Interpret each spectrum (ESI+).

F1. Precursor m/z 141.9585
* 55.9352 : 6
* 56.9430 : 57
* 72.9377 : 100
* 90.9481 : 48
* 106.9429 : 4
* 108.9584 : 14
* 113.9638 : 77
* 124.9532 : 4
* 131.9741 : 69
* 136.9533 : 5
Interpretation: Reads as inorganic or metal-containing ion. Estimated probability 0.80. RT = 0.6 min

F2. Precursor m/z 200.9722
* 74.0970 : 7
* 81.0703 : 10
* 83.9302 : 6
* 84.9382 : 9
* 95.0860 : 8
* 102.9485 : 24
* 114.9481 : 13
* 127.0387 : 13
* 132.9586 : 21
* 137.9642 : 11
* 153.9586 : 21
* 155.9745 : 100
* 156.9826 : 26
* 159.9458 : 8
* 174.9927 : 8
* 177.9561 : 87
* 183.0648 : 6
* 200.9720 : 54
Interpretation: Reads as inorganic or metal-containing ion. Estimated probability 0.80. RT = 0.6 min

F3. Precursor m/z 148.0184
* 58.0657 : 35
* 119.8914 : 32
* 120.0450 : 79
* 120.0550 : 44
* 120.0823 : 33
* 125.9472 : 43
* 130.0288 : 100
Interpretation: Reads as inorganic or metal-containing ion. A better scan would help confirm this. Estimated probability 0.77. RT = 0.6 min

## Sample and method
Species: Homo sapiens
Study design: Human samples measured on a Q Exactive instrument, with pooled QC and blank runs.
Method: Q Exactive
Title: data grenoble-08-06-2020-blabla
Keywords: chu
MassIVE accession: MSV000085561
